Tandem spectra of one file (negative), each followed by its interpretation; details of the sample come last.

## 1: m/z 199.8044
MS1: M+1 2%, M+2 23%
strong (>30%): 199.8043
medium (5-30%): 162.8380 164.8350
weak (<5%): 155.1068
Reads as inorganic or metal-containing ion. A better scan would help confirm this. tR 31.2 min. CE 21.5.

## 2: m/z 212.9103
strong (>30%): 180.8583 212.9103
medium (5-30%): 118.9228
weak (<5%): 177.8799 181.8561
Reads as inorganic or metal-containing ion. The spectrum may be mixed. tR 31.3 min. CE 21.5.

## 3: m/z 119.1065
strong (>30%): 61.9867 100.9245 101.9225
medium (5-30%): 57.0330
Reads as inorganic or metal-containing ion. A better scan would help confirm this. The spectrum may be mixed. tR 31.3 min. CE 21.5.

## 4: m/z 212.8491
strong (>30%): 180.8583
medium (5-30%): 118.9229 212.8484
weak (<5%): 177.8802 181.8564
Reads as inorganic or metal-containing ion. The spectrum may be mixed. tR 31.3 min. CE 21.5.

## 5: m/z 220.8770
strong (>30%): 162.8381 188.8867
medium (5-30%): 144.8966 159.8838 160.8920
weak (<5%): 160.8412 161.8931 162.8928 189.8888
Reads as inorganic or metal-containing ion. The spectrum may be mixed. tR 31.2 min. CE 21.5.

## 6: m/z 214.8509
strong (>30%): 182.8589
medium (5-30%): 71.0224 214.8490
Reads as inorganic or metal-containing ion. A better scan would help confirm this. The spectrum may be mixed. tR 31.3 min. CE 21.5.

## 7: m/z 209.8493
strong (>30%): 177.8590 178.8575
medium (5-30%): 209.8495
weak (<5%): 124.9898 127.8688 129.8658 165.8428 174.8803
Reads as inorganic or metal-containing ion. tR 31.3 min. CE 21.5.

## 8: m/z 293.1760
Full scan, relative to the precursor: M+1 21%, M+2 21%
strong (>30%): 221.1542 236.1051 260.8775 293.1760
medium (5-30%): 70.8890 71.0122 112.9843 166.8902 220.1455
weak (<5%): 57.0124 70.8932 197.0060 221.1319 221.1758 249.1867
Likely formula C17H26O4 ([M-H]-, ion C17H25O4-). A better scan would help confirm this. tR 31.3 min. CE 21.5.
Fragment ions: m/z 221.1542 C14H21O2- (loss of C3H4O2) | m/z 236.1051 C13H16O4-• | m/z 293.1760 precursor

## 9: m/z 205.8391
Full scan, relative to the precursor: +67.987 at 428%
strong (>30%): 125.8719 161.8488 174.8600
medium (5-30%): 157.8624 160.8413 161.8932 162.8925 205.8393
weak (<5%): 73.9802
Reads as inorganic or metal-containing ion. tR 31.2 min. CE 21.5.

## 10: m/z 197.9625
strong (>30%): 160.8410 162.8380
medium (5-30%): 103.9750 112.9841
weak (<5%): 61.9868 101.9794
Reads as inorganic or metal-containing ion. The spectrum may be mixed. tR 31.3 min. CE 21.5.

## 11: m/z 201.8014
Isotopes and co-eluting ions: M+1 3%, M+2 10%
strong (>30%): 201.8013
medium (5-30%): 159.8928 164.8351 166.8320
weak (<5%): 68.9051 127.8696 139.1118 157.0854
Reads as inorganic or metal-containing ion. tR 31.3 min. CE 21.5.

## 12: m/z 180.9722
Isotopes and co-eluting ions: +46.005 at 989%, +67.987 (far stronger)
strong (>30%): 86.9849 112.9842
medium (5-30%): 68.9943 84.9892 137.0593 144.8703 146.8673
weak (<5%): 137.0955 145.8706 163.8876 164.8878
Reads as inorganic or metal-containing ion. tR 31.2 min. CE 21.5.

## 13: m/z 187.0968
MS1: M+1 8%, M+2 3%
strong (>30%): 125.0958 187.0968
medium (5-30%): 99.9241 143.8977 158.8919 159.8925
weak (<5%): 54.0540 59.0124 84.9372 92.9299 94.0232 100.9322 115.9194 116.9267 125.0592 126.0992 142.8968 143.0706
Reads as inorganic or metal-containing ion. A better scan would help confirm this. tR 31.2 min. CE 21.5.

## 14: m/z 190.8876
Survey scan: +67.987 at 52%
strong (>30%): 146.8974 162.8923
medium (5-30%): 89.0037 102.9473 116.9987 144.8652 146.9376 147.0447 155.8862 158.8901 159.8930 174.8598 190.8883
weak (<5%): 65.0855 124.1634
Reads as inorganic or metal-containing ion. tR 31.2 min. CE 21.5.

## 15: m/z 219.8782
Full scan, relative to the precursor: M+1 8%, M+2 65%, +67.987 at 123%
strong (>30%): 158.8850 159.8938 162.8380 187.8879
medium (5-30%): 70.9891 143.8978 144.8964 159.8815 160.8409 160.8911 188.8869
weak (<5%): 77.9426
Reads as inorganic or metal-containing ion. tR 31.2 min. CE 21.5.

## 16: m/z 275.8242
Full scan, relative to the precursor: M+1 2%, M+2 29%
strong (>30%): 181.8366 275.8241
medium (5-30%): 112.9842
Reads as inorganic or metal-containing ion. tR 31.3 min. CE 21.5.

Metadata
Organism or sample type: Solanum lycopersicum
MS platform: Thermo Q Exactive Plus Orbitrap
Preparation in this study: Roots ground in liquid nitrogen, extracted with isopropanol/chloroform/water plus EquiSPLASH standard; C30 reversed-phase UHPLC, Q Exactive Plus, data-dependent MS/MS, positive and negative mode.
Sample metadata: material: roots; extract: isopropanol/chloroform/methanol lipid extraction; strain: Moneymaker; treatment: hypoxia (48 h waterlogging); method: C30 reversed phase, negative mode
Dataset: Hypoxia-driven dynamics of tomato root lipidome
